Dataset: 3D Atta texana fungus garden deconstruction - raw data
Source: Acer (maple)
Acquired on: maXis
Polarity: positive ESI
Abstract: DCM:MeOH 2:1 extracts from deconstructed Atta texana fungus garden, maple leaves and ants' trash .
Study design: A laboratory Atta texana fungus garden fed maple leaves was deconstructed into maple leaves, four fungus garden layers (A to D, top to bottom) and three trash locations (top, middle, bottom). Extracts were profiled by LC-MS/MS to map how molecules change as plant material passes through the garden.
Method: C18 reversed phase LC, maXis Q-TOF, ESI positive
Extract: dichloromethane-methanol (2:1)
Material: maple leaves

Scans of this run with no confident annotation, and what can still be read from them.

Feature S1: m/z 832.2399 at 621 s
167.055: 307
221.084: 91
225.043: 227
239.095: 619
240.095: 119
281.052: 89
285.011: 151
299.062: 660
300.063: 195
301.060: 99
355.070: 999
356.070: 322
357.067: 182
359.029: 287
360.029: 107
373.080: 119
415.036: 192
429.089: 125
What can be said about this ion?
Reads as siloxane background ion. (p = 0.95)

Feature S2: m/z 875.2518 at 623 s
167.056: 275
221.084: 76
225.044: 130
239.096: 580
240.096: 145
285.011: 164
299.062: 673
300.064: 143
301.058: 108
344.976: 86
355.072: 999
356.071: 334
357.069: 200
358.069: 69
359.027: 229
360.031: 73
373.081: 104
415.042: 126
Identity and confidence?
Reads as siloxane background ion. (p = 0.95)

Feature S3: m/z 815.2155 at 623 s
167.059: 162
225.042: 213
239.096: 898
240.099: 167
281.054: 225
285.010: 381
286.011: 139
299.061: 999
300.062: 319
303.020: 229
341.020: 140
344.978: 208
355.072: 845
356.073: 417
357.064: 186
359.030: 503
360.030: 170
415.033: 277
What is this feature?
No confident match or formula.

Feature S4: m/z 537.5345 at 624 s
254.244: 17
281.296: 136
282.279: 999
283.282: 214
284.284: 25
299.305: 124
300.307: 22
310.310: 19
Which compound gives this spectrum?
Tentatively N-[2-(hexadecanoylamino)ethyl]hexadecanamide, CCCCCCCCCCCCCCCC(=O)NCCNC(=O)CCCCCCCCCCCCCCC or a related isomer (C34H68N2O2, [M+H]+). Class: Fatty Acyls. (p = 0.68).
Peaks: 281.296 C18H37N2+; 282.279 C18H36NO+; 299.305 C18H39N2O+
Structure candidates for C34H68N2O2 [M+H]+, most likely first: 0.68 N-[2-(hexadecanoylamino)ethyl]hexadecanamide, CCCCCCCCCCCCCCCC(=O)NCCNC(=O)CCCCCCCCCCCCCCC; 0.32 something else

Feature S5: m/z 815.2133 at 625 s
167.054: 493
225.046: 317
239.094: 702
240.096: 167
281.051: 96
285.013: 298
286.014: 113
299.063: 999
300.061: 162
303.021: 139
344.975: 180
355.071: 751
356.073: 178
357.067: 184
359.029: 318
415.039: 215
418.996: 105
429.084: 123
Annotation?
Reads as siloxane background ion. (p = 0.95)

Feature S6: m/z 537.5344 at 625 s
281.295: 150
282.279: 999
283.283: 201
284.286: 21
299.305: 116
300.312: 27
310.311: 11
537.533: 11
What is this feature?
Tentatively N-[2-(hexadecanoylamino)ethyl]hexadecanamide, CCCCCCCCCCCCCCCC(=O)NCCNC(=O)CCCCCCCCCCCCCCC or a related isomer (C34H68N2O2, [M+H]+). Class: Fatty Acyls. (p = 0.68).
Peaks: 281.295 C18H37N2+; 282.279 C18H36NO+; 299.305 C18H39N2O+; 537.533 C34H69N2O2+ precursor
Structure candidates for C34H68N2O2 [M+H]+, most likely first: 0.68 N-[2-(hexadecanoylamino)ethyl]hexadecanamide, CCCCCCCCCCCCCCCC(=O)NCCNC(=O)CCCCCCCCCCCCCCC; 0.32 something else

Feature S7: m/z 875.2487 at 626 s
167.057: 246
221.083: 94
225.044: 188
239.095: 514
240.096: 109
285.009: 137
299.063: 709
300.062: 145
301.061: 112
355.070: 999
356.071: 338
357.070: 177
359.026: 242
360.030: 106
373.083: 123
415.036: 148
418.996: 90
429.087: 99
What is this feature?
Reads as siloxane background ion. (p = 0.95)

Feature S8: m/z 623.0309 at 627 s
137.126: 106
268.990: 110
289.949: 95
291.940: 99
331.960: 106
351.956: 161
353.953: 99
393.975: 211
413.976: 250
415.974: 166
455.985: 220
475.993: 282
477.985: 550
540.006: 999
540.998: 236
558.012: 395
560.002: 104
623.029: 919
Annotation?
Not annotated.

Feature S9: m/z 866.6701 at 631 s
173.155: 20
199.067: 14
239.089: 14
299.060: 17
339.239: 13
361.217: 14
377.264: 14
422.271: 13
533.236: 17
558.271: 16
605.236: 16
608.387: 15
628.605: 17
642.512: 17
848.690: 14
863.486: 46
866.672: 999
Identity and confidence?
Ion formula C48H93NNaO10+; adduct and structure open. This ion alone may not settle the call.

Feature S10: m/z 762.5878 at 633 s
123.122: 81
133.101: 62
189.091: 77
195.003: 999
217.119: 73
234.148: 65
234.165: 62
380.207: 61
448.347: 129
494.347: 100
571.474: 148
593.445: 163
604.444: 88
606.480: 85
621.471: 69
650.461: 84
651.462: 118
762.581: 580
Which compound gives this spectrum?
By mass alone: 133.101 C10H13+.

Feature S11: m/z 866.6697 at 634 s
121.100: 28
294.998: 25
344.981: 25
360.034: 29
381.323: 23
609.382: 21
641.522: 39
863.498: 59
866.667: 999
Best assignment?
Ion formula C48H93NNaO10+; adduct and structure open. This ion alone may not settle the call.

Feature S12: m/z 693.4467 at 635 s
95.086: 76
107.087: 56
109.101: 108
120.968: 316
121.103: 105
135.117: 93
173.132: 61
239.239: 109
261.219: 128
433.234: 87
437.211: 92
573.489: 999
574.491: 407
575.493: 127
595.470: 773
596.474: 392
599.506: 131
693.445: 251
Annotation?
Ion formula probably C37H67NaO8P+. A better scan would help confirm this.

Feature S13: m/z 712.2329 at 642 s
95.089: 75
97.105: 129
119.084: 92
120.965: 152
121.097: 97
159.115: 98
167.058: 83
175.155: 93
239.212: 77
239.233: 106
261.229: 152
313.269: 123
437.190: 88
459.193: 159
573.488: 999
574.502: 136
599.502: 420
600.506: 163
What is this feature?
Reads as siloxane background ion. A better scan would help confirm this. (p = 0.93)

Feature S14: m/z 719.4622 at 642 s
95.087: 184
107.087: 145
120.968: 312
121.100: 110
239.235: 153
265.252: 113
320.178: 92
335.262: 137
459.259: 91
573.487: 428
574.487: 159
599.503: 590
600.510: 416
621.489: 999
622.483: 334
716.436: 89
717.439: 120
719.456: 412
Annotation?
Ion formula probably C39H69NaO8P+. A better scan would help confirm this.

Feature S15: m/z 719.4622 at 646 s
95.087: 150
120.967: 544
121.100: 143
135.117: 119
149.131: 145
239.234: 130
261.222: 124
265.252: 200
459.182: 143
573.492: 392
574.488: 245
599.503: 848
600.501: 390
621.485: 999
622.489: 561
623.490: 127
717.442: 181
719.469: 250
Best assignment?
Likely formula C39H69O8P ([M+Na]+, ion C39H69NaO8P+).

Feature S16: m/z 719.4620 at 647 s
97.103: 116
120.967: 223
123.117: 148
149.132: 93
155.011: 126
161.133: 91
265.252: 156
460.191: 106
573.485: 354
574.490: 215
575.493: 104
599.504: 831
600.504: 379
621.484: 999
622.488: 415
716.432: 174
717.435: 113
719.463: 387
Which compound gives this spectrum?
Likely formula C39H69O8P ([M+Na]+, ion C39H69NaO8P+). Class: Glycerophospholipids. A better scan would help confirm this. (p = 0.81).
Peaks: 123.117 C9H15+; 149.132 C11H17+; 161.133 C12H17+; 265.252 C18H33O+; 599.504 C37H68NaO4+; 621.484 C39H66NaO4+; 719.463 C39H69NaO8P+ precursor

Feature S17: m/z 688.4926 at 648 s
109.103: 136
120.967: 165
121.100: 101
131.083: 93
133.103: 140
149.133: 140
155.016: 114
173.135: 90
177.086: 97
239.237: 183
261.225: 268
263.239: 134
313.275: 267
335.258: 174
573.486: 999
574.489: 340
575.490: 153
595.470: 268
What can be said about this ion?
Ion formula probably C37H71NO8P+. Class: Glycerophospholipids. (p = 0.75).
Peaks: 121.100 C9H13+; 149.133 C11H17+; 239.237 C16H31O+; 313.275 C19H37O3+; 335.258 C21H35O3+; 595.470 C32H68O7P+

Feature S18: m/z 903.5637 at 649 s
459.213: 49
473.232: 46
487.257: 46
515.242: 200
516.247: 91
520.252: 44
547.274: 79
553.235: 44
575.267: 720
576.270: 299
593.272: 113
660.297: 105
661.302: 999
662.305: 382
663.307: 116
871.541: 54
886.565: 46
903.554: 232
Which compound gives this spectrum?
Ion formula probably C55H75N4O7+. A better scan would help confirm this. (p = 0.72).
Peaks: 553.235 C33H33N2O6+; 575.267 C35H35N4O4+; 660.297 C41H42NO7+; 661.302 C39H41N4O6+; 871.541 C54H71N4O6+; 903.554 C55H75N4O7+ precursor

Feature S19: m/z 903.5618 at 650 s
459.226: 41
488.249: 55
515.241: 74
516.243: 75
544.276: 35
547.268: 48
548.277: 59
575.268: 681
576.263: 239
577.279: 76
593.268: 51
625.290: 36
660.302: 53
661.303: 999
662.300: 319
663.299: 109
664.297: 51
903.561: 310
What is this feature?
Ion formula probably C55H75N4O7+. A better scan would help confirm this. (p = 0.74).
Peaks: 547.268 C33H39O7+; 575.268 C35H35N4O4+; 576.263 C36H36N2O5+•; 593.268 C36H37N2O6+; 661.303 C39H41N4O6+; 662.300 C40H42N2O7+•; 903.561 C55H75N4O7+ precursor

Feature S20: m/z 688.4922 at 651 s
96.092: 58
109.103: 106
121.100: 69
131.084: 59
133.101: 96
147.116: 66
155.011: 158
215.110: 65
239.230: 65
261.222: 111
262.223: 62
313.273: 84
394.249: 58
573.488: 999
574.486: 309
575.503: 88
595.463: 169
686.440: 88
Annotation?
Ion formula probably C37H71NO8P+. Class: Glycerophospholipids. (p = 0.75).
Peaks: 133.101 C10H13+; 155.011 C3H8O5P+; 261.222 C18H29O+; 313.273 C19H37O3+; 574.486 C36H64NO4+

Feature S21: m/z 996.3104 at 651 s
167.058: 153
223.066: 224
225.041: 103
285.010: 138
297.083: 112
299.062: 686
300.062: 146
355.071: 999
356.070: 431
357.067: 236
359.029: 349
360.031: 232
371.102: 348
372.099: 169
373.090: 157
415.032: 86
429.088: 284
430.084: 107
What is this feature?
Reads as siloxane background ion. (p = 0.95)

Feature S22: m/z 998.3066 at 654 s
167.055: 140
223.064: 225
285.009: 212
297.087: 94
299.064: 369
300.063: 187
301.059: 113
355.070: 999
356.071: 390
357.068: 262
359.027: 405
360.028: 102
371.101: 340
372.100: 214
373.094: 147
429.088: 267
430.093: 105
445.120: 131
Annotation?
Reads as siloxane background ion. (p = 0.95)

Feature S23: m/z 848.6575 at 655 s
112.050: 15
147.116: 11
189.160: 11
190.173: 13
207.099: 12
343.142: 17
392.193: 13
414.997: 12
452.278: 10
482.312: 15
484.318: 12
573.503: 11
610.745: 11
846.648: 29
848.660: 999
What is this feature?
Ion formula probably C48H91NNaO9+. This ion alone may not settle the call.

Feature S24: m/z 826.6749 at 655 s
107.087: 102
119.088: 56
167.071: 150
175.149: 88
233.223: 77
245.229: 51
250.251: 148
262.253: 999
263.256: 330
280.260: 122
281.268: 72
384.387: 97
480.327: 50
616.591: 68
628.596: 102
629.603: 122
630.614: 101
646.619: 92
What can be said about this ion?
Probably HexCer 42:2;O3, C48H91NO9, as [M+H]+. (p = 0.77).
Peaks: 167.071 C9H11O3+; 262.253 C18H32N+; 616.591 C37H78NO5+; 628.596 C46H76+•; 629.603 C46H77+

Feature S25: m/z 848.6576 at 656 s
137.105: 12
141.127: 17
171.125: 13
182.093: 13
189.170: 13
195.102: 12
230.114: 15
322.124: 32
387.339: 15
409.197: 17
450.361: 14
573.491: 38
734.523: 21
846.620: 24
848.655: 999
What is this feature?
Ion formula probably C48H91NNaO9+. This ion alone may not settle the call.
